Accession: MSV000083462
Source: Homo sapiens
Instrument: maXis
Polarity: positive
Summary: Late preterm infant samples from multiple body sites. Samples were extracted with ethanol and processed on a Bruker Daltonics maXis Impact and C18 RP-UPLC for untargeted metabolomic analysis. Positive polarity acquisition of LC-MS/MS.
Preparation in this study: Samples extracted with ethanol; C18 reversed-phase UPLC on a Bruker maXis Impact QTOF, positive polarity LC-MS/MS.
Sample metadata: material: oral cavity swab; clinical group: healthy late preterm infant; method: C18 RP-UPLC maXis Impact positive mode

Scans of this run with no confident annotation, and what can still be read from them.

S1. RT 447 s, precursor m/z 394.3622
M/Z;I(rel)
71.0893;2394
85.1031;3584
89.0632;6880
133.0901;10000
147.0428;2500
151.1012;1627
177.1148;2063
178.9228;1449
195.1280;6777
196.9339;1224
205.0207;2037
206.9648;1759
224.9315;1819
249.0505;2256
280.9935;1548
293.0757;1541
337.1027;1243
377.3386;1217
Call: Precursor loses NH3 to 377.3386. Fragments with one fitting formula: 85.1031 C6H13+.

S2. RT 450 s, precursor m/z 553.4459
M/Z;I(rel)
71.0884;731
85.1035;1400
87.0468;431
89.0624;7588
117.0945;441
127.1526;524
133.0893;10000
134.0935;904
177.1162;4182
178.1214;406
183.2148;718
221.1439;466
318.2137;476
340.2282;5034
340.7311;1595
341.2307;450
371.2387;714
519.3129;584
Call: Ion formula probably C28H61N2O8+. Another ion of the same compound would help confirm this. Some main peaks are unassigned, so the spectrum may be mixed.

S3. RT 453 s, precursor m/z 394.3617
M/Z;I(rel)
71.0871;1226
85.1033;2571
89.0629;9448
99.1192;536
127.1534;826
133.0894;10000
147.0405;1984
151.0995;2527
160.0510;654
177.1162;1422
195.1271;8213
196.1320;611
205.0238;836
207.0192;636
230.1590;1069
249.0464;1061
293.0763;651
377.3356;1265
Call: Precursor loses NH3 to 377.3356. Fragments with one fitting formula: 85.1033 C6H13+, 71.0871 C5H11+.

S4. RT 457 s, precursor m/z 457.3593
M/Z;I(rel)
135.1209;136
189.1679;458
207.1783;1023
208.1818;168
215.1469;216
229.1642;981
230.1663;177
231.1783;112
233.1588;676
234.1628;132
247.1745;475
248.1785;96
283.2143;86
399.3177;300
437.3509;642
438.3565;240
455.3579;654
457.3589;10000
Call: Precursor loses HF to 437.3509.

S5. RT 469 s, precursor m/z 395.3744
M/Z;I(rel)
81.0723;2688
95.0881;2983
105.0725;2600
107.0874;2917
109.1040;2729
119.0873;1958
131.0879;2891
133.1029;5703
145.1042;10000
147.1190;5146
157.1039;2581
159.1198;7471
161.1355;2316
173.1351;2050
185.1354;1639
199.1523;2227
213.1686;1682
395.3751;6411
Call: Fragments with one fitting formula: 107.0874 C8H11+.

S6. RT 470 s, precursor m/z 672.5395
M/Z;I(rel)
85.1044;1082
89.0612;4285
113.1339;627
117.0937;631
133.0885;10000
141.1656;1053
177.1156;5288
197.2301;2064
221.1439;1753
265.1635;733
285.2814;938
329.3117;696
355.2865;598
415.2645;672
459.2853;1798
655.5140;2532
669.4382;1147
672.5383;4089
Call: Formula candidates: C38H74NO8+, score 0.68. Assuming C38H74NO8+: peaks explained: 655.5140 C38H71O8+, 355.2865 C21H39O4+, 285.2814 C18H37O2+, 265.1635 C12H25O6+, 141.1656 C10H21+, 113.1339 C8H17+. Precursor loses NH3 to 655.5140.

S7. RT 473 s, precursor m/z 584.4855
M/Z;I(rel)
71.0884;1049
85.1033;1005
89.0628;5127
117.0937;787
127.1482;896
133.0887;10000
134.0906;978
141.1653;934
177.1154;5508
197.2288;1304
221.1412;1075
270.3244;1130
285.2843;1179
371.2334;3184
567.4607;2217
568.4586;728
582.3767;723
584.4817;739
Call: Ion formula probably C34H66NO6+. This spectrum alone may not be enough to confirm it.
Peak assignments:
- 85.1033 = C6H13+
- 127.1482 = C9H19+
- 141.1653 = C10H21+
- 197.2288 = C14H29+
- 567.4607 = C34H63O6+ (NH3 lost)
- 568.4586 = C33H62NO6+ (CH4 lost)

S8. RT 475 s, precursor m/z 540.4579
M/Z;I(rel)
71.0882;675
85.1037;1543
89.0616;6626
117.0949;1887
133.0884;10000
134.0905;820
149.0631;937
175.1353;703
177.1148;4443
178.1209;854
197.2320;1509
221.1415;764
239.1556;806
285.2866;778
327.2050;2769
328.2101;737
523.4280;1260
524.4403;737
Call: Ion formula probably C32H62NO5+. This scan alone may not settle the call.
Peak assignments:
- 175.1353 = C9H19O3+

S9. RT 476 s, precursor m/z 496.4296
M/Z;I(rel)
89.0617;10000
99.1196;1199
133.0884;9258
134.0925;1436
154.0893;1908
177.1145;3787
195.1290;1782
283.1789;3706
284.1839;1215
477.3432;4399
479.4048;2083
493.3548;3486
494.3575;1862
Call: Precursor loses NH3 to 479.4048. Fragments with one fitting formula: 89.0617 C4H9O2+. Possible markers: 89.0617 (polyethylene glycol unit).

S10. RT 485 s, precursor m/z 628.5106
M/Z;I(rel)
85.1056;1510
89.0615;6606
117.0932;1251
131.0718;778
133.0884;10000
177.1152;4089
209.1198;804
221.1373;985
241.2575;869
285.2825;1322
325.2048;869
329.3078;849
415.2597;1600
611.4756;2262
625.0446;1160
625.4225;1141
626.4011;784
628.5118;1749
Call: Fragments with one fitting formula: 117.0932 C6H13O2+, 89.0615 C4H9O2+. Possible markers: 89.0615 (polyethylene glycol unit).

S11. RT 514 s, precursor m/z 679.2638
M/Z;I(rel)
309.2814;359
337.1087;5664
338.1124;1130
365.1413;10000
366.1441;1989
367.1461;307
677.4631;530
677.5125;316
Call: Formula candidates: C33H43O15+, score 0.32.

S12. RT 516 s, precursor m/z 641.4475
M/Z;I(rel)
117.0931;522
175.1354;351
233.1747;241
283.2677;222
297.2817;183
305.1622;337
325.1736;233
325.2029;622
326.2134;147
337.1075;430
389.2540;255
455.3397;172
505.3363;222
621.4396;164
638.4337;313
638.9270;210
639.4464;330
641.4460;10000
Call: Precursor loses HF to 621.4396. Fragments with one fitting formula: 117.0931 C6H13O2+.

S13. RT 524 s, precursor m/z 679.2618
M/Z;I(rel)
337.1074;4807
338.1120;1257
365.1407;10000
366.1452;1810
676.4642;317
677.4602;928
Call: Formula candidates: C33H43O15+, score 0.45.

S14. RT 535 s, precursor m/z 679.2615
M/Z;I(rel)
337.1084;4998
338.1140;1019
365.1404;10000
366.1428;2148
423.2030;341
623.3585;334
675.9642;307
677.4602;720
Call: Formula candidates: C33H43O15+, score 0.37.

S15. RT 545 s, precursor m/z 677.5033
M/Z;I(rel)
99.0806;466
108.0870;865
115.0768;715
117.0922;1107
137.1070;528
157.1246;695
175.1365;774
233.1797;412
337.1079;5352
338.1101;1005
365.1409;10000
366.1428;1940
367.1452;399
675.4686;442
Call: Ion formula probably C37H70N2NaO7+. This scan alone may not settle the call.

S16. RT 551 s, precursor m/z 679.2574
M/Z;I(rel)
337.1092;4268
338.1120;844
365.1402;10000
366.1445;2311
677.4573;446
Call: Formula candidates: C33H43O15+, score 0.33.

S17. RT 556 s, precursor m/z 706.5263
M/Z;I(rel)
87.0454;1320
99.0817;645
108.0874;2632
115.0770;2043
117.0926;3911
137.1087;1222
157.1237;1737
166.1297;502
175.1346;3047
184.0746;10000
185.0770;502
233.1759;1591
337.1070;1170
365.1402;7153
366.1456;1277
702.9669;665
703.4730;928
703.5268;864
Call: Fragments with one fitting formula: 137.1087 C8H13N2+, 87.0454 C4H7O2+.

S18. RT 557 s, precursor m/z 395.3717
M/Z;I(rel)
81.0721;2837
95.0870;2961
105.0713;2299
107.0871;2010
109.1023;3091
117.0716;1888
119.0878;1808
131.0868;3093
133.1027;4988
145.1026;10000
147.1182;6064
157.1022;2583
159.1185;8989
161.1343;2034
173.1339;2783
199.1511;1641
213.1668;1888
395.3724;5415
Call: Ion formula probably C29H47+. This scan alone may not settle the call.
Peak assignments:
- 95.0870 = C7H11+
- 105.0713 = C8H9+
- 107.0871 = C8H11+
- 109.1023 = C8H13+
- 117.0716 = C9H9+
- 119.0878 = C9H11+
- 131.0868 = C10H11+
- 133.1027 = C10H13+
- 145.1026 = C11H13+
- 147.1182 = C11H15+
- 157.1022 = C12H13+
- 159.1185 = C12H15+
- 161.1343 = C12H17+
- 173.1339 = C13H17+
- 199.1511 = C15H19+
- 213.1668 = C16H21+
- 395.3724 = C29H47+ precursor
Possible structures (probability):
- Ikshusterol, CCC(CCC(C)C1CCC2C3C(O)C=C4CC(O)CCC4(C)C3CCC12C)C(C)C as [M+H-2H2O]+ (13%)
- Stigmast-4-ene-3,6-diol, CCC(CCC(C)C1CCC2C3CC(O)C4=CC(O)CCC4(C)C3CCC12C)C(C)C as [M+H-2H2O]+ (3%)
- CCC(CCC(C)C1CCC2C3C=CC4=CC=CCC4(C)C3CCC12C)C(C)C as [M+H]+ (3%)
- none of these (81%)

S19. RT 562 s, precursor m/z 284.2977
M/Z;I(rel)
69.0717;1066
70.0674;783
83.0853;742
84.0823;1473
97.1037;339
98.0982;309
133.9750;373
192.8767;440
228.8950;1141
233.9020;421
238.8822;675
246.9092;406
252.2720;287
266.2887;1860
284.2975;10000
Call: Ion C18H38NO+, likely [M+H]+ of C18H37NO; structure open.

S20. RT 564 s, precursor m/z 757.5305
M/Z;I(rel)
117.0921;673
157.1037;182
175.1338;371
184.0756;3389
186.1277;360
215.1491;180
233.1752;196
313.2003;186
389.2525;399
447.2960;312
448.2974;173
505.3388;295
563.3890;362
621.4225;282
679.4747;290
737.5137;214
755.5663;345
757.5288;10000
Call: Ion formula probably C42H75N2NaO6P+. Another ion of the same compound would help confirm this.
Peak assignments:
- 117.0921 = C6H13O2+
- 157.1037 = C12H13+
- 175.1338 = C9H19O3+
- 757.5288 = C42H75N2NaO6P+ precursor

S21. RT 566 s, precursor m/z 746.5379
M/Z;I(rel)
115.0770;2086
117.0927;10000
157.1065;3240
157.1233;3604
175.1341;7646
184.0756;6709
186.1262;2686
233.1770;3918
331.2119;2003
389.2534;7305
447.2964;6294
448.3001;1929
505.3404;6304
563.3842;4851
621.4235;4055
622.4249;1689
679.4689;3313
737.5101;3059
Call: Formula candidates: C40H76NO11+, score 0.10.

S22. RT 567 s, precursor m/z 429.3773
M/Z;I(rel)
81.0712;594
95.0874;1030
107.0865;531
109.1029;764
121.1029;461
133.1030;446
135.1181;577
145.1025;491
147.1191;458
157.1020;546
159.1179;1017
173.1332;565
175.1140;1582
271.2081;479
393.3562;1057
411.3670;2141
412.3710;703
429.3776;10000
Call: [M+H]+ of C29H48O2; a weak lead is CCC(CCC(C)C1CCC2C3C(=O)C=C4CC(O)CCC4(C)C3CCC12C)C(C)C or something close to it. Likely class: Steroids and steroid derivatives.
Peak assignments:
- 81.0712 = C6H9+
- 95.0874 = C7H11+
- 107.0865 = C8H11+
- 109.1029 = C8H13+
- 121.1029 = C9H13+
- 133.1030 = C10H13+
- 135.1181 = C10H15+
- 145.1025 = C11H13+
- 147.1191 = C11H15+
- 157.1020 = C12H13+
- 159.1179 = C12H15+
- 173.1332 = C13H17+
- 175.1140 = C12H15O+
- 271.2081 = C19H27O+
- 393.3562 = C29H45+ (2 H2O lost)
- 411.3670 = C29H47O+ (H2O lost)
- 429.3776 = C29H49O2+ precursor
Possible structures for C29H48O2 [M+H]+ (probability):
- CCC(CCC(C)C1CCC2C3C(=O)C=C4CC(O)CCC4(C)C3CCC12C)C(C)C (24%)
- 6alpha-hydroxystigmast-4-en-3-one, CCC(CCC(C)C1CCC2C3CC(O)C4=CC(=O)CCC4(C)C3CCC12C)C(C)C (10%)
- CCC(CCC(C)C1CCC2C3C(C=O)=C4CC(O)CCC4(C)C3CCC12C)C(C)C (5%)
- none of these (61%)

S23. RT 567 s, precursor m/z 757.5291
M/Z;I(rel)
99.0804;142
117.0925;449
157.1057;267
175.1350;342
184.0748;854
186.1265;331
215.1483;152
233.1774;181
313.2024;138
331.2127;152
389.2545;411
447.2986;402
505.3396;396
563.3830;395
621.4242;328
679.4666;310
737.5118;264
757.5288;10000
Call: Ion formula probably C42H75N2NaO6P+. Another ion of the same compound would help confirm this.
Peak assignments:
- 99.0804 = C6H11O+
- 117.0925 = C6H13O2+
- 757.5288 = C42H75N2NaO6P+ precursor

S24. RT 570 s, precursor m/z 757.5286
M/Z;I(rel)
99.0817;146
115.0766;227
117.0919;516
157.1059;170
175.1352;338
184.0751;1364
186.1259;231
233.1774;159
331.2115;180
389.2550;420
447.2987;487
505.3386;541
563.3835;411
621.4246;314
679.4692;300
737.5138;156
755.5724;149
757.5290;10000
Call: Ion formula probably C42H75N2NaO6P+. Another ion of the same compound would help confirm this.
Peak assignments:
- 99.0817 = C6H11O+
- 115.0766 = C6H11O2+
- 117.0919 = C6H13O2+
- 186.1259 = C11H17NNa+
- 757.5290 = C42H75N2NaO6P+ precursor

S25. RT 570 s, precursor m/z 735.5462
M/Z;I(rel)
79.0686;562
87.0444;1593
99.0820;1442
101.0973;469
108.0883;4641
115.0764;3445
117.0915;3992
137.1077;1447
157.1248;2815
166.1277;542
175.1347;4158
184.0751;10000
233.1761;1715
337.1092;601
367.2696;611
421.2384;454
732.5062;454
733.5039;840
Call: Ion formula probably C42H76N2O6P+. This scan alone may not settle the call.
Peak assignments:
- 87.0444 = C4H7O2+
- 99.0820 = C6H11O+
- 101.0973 = C6H13O+
- 115.0764 = C6H11O2+
- 117.0915 = C6H13O2+
- 157.1248 = C9H17O2+
- 367.2696 = C17H40N2O4P+
